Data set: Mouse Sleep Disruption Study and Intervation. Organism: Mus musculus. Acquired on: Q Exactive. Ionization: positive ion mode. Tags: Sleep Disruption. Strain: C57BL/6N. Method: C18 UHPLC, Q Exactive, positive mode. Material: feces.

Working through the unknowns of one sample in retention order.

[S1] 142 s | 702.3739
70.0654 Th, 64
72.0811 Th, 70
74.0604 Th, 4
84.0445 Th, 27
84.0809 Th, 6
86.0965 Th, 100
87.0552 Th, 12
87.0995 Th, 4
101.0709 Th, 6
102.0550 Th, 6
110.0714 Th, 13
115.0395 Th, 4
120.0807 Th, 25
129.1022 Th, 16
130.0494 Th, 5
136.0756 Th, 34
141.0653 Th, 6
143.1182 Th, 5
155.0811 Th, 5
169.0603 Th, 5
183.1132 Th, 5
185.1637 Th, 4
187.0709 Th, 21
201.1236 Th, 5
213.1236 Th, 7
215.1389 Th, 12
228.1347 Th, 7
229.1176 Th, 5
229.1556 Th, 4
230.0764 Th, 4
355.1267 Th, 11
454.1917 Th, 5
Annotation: Low-mass fragments fit 87.0552 C3H7N2O+, 86.0965 C5H12N+, 84.0445 C4H6NO+, 72.0811 C4H10N+, 70.0654 C4H8N+. Commonly read as 86.0965 (leucine or isoleucine immonium), 84.0445 (glutamate or glutamine fragment), 70.0654 (proline immonium), though other structures fit.

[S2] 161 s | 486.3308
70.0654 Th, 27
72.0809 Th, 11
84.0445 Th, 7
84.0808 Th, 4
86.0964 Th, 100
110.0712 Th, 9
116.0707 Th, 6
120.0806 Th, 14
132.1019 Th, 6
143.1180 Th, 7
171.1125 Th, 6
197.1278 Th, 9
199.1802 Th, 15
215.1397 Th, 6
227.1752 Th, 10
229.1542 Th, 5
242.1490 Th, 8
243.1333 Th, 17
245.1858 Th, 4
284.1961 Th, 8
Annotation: Main product ions: 243.1333 C11H19N2O4+, 227.1752 C12H23N2O2+, 199.1802 C11H23N2O+, 86.0964 C5H12N+, 72.0809 C4H10N+, 70.0654 C4H8N+. Likely formula C23H43N5O6 ([M+H]+, ion C23H44N5O6+). Confidence 0.89.

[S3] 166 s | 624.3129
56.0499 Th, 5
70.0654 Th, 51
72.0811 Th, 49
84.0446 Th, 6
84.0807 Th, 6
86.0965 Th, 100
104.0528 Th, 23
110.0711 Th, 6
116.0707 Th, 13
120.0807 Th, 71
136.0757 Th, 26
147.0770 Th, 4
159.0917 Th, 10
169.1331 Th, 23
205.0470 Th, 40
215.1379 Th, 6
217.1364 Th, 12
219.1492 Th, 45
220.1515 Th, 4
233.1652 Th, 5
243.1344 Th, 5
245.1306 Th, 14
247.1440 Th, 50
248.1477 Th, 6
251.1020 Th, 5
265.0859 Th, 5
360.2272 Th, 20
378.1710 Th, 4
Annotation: Low-mass fragments fit 159.0917 C10H11N2+, 116.0707 C5H10NO2+, 86.0965 C5H12N+, 72.0811 C4H10N+, 70.0654 C4H8N+. Commonly read as 86.0965 (leucine or isoleucine immonium), 70.0654 (proline immonium), though other structures fit.

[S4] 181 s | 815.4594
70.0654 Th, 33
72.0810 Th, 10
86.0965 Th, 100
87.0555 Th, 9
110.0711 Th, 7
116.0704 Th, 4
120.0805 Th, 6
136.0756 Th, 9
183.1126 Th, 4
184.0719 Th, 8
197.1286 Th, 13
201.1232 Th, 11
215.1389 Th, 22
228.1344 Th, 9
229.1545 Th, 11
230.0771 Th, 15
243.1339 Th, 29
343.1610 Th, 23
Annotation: Low-mass fragments fit 87.0555 C3H7N2O+, 86.0965 C5H12N+, 72.0810 C4H10N+, 70.0654 C4H8N+. Commonly read as 70.0654 (proline immonium), though other structures fit.

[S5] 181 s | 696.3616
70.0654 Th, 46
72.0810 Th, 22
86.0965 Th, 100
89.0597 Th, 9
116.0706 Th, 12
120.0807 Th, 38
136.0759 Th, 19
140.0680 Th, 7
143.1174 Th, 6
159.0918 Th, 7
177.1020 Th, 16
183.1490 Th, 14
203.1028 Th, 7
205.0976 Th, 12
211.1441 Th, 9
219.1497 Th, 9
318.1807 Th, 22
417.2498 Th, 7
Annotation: Low-mass fragments fit 136.0759 C8H10NO+, 116.0706 C5H10NO2+, 86.0965 C5H12N+, 72.0810 C4H10N+, 70.0654 C4H8N+. Commonly read as 136.0759 (tyrosine immonium), 86.0965 (leucine or isoleucine immonium), 70.0654 (proline immonium), though other structures fit.

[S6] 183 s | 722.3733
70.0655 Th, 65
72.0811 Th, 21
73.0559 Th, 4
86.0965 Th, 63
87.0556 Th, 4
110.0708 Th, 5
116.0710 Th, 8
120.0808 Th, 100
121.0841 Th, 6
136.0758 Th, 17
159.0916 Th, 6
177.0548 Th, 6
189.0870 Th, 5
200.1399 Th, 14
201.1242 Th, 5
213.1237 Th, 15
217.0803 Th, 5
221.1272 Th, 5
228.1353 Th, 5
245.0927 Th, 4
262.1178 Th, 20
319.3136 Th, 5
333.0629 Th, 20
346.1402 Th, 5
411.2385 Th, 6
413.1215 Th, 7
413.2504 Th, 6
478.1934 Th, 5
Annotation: Best ion formula, uncertain: C36H53N5NaO9+. This ion alone may not settle the call. Confidence 0.85.

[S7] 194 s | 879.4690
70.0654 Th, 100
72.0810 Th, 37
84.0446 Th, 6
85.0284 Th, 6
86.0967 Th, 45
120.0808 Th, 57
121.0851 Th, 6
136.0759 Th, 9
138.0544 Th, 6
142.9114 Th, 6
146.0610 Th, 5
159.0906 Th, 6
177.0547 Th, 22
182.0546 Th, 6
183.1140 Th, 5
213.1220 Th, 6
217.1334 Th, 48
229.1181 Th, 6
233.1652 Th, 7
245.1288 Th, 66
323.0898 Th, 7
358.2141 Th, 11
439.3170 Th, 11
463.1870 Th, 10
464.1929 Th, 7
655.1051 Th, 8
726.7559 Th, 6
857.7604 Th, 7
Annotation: Low-mass fragments fit 136.0759 C8H10NO+, 86.0967 C5H12N+, 85.0284 C4H5O2+, 72.0810 C4H10N+, 70.0654 C4H8N+. Commonly read as 86.0967 (leucine or isoleucine immonium), 70.0654 (proline immonium), though other structures fit.

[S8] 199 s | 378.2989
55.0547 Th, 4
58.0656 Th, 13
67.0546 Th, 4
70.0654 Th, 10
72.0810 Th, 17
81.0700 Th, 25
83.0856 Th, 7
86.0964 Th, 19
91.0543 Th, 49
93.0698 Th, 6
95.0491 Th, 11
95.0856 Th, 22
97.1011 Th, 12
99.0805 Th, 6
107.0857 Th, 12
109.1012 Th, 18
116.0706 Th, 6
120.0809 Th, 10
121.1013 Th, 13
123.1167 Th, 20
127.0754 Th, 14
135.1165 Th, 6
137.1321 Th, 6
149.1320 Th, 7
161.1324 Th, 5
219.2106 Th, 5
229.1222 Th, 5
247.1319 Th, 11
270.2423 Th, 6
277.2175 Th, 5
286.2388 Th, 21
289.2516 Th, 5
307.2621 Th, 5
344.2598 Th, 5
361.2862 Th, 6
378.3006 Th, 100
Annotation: Fragments: 286.2388 C16H32NO3+, 95.0856 C7H11+, 91.0543 C7H7+, 81.0700 C6H9+. Best ion formula, uncertain: C23H40NO3+. Confidence 0.80.
